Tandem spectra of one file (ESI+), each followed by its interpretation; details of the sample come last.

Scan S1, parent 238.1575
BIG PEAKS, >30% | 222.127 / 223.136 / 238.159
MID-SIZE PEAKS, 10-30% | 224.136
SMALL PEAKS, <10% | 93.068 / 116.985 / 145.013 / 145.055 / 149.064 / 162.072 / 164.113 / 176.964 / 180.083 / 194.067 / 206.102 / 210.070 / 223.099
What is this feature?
Composition C17H20N+; not identified further. This scan alone may not settle the call. It comes off at 225 s.
Possible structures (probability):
  4-[(E)-2-(4-tert-butylphenyl)ethenyl]pyridine, CC(C)(C)c1ccc(C=Cc2ccncc2)cc1 as [M+H]+: 0.10
  1,4,5,8,9-pentamethylcarbazole, Cc1ccc(C)c2c1c1c(C)ccc(C)c1n2C as [M+H]+: 0.07
  trimethyl-[4-(2-phenylethenyl)phenyl]azanium, C[N+](C)(C)c1ccc(C=Cc2ccccc2)cc1 as [M]+: 0.03
  other: 0.80

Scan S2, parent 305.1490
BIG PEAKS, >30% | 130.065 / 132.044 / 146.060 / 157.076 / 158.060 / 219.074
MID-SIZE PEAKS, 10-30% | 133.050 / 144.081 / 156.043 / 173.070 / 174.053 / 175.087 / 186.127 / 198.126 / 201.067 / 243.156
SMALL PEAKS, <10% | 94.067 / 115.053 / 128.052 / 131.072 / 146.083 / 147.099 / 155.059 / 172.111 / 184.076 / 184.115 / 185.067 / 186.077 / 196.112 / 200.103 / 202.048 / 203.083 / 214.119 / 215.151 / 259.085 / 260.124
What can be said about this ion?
C16H21N2O4+; most likely C16H20N2O4 as [M+H]+. No structure assigned. It comes off at 239 s.

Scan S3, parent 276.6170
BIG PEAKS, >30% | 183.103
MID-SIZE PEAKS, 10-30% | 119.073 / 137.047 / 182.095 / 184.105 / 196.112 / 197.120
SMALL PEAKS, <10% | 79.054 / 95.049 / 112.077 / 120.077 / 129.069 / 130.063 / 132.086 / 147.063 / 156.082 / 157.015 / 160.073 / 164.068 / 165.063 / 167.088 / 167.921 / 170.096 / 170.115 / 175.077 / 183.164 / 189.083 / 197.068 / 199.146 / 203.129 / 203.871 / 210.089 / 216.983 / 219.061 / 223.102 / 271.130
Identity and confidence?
Not annotated. It comes off at 244 s.

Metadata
Organism: Mus musculus
MS platform: impact
This injection: material: caecum tissue; method: C18 RP-UHPLC, Bruker Maxis Impact, positive ESI; health: healthy; extract: methanol-water (1:1)
Dataset: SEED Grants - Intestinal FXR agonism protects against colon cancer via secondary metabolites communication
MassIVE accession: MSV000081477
